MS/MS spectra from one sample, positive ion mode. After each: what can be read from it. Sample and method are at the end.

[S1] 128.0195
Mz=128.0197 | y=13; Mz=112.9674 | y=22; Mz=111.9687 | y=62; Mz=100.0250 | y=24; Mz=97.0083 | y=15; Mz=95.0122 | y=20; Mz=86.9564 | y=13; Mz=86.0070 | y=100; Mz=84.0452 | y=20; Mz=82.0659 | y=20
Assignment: Precursor loses CO to 100.0250. No confident formula. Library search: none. tR 5.0 min.

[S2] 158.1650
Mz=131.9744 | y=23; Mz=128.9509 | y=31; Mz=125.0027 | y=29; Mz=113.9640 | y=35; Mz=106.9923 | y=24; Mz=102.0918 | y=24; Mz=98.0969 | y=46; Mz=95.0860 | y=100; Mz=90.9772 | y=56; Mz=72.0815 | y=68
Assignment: Ion C8H20N3+, likely [M+H]+ of C8H19N3; structure open. Some main peaks are unassigned, so the spectrum may be mixed. tR 5.4 min.

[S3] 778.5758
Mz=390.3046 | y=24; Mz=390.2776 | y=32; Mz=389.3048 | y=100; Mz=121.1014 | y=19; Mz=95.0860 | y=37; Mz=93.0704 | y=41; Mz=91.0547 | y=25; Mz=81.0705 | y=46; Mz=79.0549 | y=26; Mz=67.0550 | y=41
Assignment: Best ion formula, uncertain: C45H81NO7P+. Class: Glycerophospholipids. (p = 0.86). tR 6.9 min.
Assigned peaks: 390.2776 = C20H41NO4P+; 389.3048 = C25H41O3+; 121.1014 = C9H13+; 95.0860 = C7H11+; 93.0704 = C7H9+; 91.0547 = C7H7+; 81.0705 = C6H9+; 79.0549 = C6H7+; 67.0550 = C5H7+

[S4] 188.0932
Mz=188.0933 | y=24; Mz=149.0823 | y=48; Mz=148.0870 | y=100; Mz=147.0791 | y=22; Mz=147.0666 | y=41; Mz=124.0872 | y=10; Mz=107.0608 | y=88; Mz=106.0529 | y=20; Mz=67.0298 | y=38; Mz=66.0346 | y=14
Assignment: Best ion formula, uncertain: C9H10N5+. This spectrum alone may not be enough to confirm it. (p = 0.82). tR 7.7 min.
Assigned peaks: 188.0933 = C9H10N5+ (precursor); 149.0823 = C7H9N4+ (loss of C2HN); 148.0870 = C8H10N3+ (loss of CN2); 147.0791 = C8H9N3+•; 147.0666 = C7H7N4+ (loss of C2H3N); 107.0608 = C6H7N2+ (loss of C3H3N3); 106.0529 = C6H6N2+•; 67.0298 = C3H3N2+ (loss of C6H7N3); 66.0346 = C4H4N+ (loss of C5H6N4)

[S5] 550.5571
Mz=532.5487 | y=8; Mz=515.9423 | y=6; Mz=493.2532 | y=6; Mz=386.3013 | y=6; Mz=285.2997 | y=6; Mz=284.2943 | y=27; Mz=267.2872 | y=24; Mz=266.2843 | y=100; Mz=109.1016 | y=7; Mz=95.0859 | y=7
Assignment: Tentative formulas, best first: C36H72NO2+, score 0.80. Under C36H72NO2+: assigned ions: 532.5487 C36H70NO+, 266.2843 C18H36N+, 109.1016 C8H13+, 95.0859 C7H11+. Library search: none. tR 7.9 min.

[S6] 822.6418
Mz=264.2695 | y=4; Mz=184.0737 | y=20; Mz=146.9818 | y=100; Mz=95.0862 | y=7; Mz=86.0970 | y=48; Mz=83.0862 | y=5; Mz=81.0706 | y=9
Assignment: Ion formula C46H89NNaO9+; adduct and structure open. This ion alone may not settle the call. Some main peaks are unassigned, so the spectrum may be mixed. tR 8.2 min.

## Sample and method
Acquired on: Q Exactive
Study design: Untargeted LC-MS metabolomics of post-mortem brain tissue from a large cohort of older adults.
Sample metadata: run type: blank
Project: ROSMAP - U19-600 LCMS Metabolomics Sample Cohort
